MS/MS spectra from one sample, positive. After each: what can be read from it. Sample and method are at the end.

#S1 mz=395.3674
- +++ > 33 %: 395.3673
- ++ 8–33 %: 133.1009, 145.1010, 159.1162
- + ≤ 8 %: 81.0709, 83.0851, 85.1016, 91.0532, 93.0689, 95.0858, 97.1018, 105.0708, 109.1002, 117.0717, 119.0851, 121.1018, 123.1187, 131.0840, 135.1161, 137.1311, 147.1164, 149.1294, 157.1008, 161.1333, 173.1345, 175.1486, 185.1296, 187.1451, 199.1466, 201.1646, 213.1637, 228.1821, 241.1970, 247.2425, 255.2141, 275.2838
Ion formula probably C29H47+. Likely class: Steroids and steroid derivatives. RT = 8.2 min.
Chance of each structure: Ikshusterol, CCC(CCC(C)C1CCC2C3C(O)C=C4CC(O)CCC4(C)C3CCC12C)C(C)C as [M+H-2H2O]+ (19%); Stigmast-4-ene-3,6-diol, CCC(CCC(C)C1CCC2C3CC(O)C4=CC(O)CCC4(C)C3CCC12C)C(C)C as [M+H-2H2O]+ (4%); CCC(CCC(C)C1CCC2C3C=CC4=CC=CCC4(C)C3CCC12C)C(C)C as [M+H]+ (4%); other (73%)

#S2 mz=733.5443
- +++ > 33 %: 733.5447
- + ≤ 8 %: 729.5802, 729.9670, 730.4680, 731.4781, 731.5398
Ion formula probably C38H78NaO11+. This ion alone may not settle the call. RT = 8.2 min

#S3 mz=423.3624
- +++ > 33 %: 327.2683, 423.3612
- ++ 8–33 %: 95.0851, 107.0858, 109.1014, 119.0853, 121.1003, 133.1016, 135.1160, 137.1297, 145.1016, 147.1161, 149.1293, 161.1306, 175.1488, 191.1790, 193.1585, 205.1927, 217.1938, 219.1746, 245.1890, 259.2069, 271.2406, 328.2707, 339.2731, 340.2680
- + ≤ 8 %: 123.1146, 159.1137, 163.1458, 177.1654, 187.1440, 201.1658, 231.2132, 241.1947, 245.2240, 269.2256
C30H47O+; most likely C30H46O as [M+H]+. No structure assigned. RT = 8.2 min

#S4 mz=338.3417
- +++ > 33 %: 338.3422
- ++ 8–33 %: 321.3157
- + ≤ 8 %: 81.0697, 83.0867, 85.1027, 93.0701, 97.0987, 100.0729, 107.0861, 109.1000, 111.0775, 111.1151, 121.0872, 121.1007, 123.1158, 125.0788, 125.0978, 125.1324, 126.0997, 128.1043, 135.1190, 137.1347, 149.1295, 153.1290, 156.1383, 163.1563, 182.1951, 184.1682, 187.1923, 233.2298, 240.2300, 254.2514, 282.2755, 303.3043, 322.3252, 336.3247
Losses from the precursor: NH3 to 321.3157, H2O + NH3 to 303.3043. Likely the lipid FA 22:1 amide (C22H43NO, [M+H]+). RT = 8.2 min

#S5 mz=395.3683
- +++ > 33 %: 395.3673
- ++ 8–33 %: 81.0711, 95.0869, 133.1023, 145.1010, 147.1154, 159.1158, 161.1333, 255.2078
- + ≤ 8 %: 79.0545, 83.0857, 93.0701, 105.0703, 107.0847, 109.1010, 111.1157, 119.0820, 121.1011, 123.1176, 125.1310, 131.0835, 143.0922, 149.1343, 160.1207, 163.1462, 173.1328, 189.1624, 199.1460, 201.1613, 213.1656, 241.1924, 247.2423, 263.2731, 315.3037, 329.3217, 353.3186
Ion formula probably C29H47+. A better scan would help confirm this. RT = 8.2 min

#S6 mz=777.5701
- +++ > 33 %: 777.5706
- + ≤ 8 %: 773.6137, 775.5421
Ion formula probably C40H82NaO12+. This ion alone may not settle the call. RT = 8.2 min

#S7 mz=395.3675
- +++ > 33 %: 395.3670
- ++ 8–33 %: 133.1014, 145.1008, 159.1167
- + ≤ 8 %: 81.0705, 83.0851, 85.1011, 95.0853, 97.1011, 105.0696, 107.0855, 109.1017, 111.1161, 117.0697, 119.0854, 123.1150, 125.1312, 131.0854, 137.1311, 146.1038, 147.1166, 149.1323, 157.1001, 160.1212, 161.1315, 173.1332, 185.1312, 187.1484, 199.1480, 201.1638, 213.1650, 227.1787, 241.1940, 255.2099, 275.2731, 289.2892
Ion formula probably C29H47+. Likely class: Steroids and steroid derivatives. RT = 8.2 min.
Chance of each structure: Ikshusterol, CCC(CCC(C)C1CCC2C3C(O)C=C4CC(O)CCC4(C)C3CCC12C)C(C)C as [M+H-2H2O]+ (19%); Stigmast-4-ene-3,6-diol, CCC(CCC(C)C1CCC2C3CC(O)C4=CC(O)CCC4(C)C3CCC12C)C(C)C as [M+H-2H2O]+ (4%); CCC(CCC(C)C1CCC2C3C=CC4=CC=CCC4(C)C3CCC12C)C(C)C as [M+H]+ (4%); other (73%)

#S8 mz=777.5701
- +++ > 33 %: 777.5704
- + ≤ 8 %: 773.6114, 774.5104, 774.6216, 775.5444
Ion formula probably C40H82NaO12+. This ion alone may not settle the call. RT = 8.2 min
